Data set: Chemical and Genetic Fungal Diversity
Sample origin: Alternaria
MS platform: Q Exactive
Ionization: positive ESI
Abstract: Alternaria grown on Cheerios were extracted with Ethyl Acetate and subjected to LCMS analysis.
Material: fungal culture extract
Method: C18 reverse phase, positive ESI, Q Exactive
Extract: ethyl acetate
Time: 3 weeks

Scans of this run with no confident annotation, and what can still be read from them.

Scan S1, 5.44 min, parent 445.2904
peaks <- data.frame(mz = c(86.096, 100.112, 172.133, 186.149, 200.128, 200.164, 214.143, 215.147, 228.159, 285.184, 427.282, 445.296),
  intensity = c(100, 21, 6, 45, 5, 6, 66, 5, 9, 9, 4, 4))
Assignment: [M+H]+ of C22H40N2O7; best candidate, uncertain: Subenniatin A, CC(C)C(O)C(=O)N(C)C(C(=O)OC(C(=O)N(C)C(C(=O)O)C(C)C)C(C)C)C(C)C.
Candidates for C22H40N2O7 [M+H]+, with the chance of each: 0.53 Subenniatin A, CC(C)C(O)C(=O)N(C)C(C(=O)OC(C(=O)N(C)C(C(=O)O)C(C)C)C(C)C)C(C)C | 0.47 not listed
Annotated peaks: 86.096 C5H12N+ | 100.112 C6H14N+ | 172.133 C9H18NO2+ | 186.149 C10H20NO2+ | 200.128 C10H18NO3+ | 200.164 C11H22NO2+ | 214.143 C11H20NO3+ | 228.159 C12H22NO3+ | 285.184 C19H25O2+

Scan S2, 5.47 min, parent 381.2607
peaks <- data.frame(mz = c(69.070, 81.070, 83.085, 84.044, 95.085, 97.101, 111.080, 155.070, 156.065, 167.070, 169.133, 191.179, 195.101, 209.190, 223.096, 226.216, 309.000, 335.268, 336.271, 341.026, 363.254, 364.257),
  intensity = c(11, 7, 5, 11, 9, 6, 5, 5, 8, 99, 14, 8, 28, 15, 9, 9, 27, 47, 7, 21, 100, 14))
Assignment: Low-mass fragments fit 169.133 C9H17N2O+, 156.065 C7H10NO3+, 155.070 C8H11O3+, 111.080 C7H11O+, 97.101 C7H13+, 95.085 C7H11+, 84.044 C4H6NO+, 83.085 C6H11+, 81.070 C6H9+, 69.070 C5H9+.

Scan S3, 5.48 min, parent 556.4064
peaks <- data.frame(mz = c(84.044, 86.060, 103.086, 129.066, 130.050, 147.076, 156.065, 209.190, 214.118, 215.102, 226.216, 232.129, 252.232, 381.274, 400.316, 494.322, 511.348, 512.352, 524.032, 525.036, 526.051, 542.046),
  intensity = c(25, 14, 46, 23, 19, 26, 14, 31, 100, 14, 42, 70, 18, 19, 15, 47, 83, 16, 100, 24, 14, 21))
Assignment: Mass differences fit C2H7N to 511.348. Low-mass fragments fit 156.065 C7H10NO3+, 147.076 C5H11N2O3+, 130.050 C5H8NO3+, 129.066 C5H9N2O2+, 103.086 C4H11N2O+, 86.060 C4H8NO+, 84.044 C4H6NO+. Often a marker: 84.044 (glutamate or glutamine fragment); isomers are possible.

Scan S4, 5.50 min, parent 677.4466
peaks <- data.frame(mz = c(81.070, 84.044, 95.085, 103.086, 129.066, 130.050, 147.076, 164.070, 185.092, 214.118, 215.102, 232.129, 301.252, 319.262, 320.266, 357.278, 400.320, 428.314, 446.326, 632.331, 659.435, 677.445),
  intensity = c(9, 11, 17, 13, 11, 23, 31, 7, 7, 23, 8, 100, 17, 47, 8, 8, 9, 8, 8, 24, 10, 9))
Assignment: Formula candidates: C36H61N4O8+ 0.36. Mass differences fit H2O to 659.435. Low-mass fragments fit 147.076 C5H11N2O3+, 130.050 C5H8NO3+, 129.066 C5H9N2O2+, 103.086 C4H11N2O+, 95.085 C7H11+, 84.044 C4H6NO+, 81.070 C6H9+.

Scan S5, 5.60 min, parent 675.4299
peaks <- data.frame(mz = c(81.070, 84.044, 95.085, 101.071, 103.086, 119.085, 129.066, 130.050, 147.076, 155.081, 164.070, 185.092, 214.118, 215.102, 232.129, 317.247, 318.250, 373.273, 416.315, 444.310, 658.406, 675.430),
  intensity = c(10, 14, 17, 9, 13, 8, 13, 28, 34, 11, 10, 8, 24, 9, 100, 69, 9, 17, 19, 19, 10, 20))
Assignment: Best ion formula, uncertain: C36H59N4O8+. Class: Peptidomimetics.
Annotated peaks: 81.070 C6H9+ | 84.044 C4H6NO+ | 95.085 C7H11+ | 101.071 C4H9N2O+ | 103.086 C4H11N2O+ | 119.085 C9H11+ | 129.066 C5H9N2O2+ | 130.050 C5H8NO3+ | 147.076 C5H11N2O3+ | 155.081 C7H11N2O2+ | 164.070 C9H10NO2+ | 185.092 C8H13N2O3+ | 214.118 C9H16N3O3+ | 215.102 C9H15N2O4+ | 232.129 C9H18N3O4+ | 317.247 C21H33O2+ | 373.273 C24H37O3+ | 416.315 C26H42NO3+ | 444.310 C27H42NO4+ | 658.406 C36H56N3O8+ (loss of NH3) | 675.430 precursor

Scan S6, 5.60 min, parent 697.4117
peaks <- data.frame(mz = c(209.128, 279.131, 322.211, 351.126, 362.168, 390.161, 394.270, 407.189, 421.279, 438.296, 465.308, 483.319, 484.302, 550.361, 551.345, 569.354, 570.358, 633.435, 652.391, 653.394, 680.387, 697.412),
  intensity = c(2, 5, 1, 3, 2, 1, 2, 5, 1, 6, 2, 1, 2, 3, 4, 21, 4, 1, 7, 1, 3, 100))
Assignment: Formula candidates: C36H58N4NaO8+ 0.11. Mass differences fit NH3 to 680.387, CH3NO to 652.391.

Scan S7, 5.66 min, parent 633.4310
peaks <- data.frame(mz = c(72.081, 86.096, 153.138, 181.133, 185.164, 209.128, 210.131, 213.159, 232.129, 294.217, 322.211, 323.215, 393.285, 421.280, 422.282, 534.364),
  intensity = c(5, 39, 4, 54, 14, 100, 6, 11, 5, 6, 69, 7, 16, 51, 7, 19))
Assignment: Best ion formula, uncertain: C33H57N6O6+. This ion alone may not settle the call.
Annotated peaks: 72.081 C4H10N+ | 86.096 C5H12N+ | 153.138 C9H17N2+ | 181.133 C10H17N2O+ | 185.164 C10H21N2O+ | 209.128 C11H17N2O2+ | 213.159 C11H21N2O2+ | 232.129 C9H18N3O4+ | 294.217 C16H28N3O2+ | 322.211 C17H28N3O3+ | 393.285 C21H37N4O3+ | 421.280 C22H37N4O4+ | 534.364 C28H48N5O5+ (loss of C5H9NO)

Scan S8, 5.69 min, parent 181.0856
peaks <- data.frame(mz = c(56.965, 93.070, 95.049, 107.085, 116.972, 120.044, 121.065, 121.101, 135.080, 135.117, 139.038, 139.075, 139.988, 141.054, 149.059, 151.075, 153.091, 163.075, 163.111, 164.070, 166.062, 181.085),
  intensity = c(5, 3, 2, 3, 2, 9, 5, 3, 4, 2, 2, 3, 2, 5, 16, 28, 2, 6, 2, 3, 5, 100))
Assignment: Likely formula C10H12O3 ([M+H]+, ion C10H13O3+).
Annotated peaks: 93.070 C7H9+ (loss of C3H4O3) | 95.049 C6H7O+ (loss of C4H6O2) | 107.085 C8H11+ (loss of C2H2O3) | 121.065 C8H9O+ (loss of C2H4O2) | 135.080 C9H11O+ (loss of CH2O2) | 139.038 C7H7O3+ (loss of C3H6) | 139.075 C8H11O2+ (loss of C2H2O) | 141.054 C7H9O3+ (loss of C3H4) | 149.059 C9H9O2+ (loss of CH4O) | 151.075 C9H11O2+ (loss of CH2O) | 153.091 C9H13O2+ (loss of CO) | 163.075 C10H11O2+ (loss of H2O) | 166.062 C9H10O3+• | 181.085 precursor
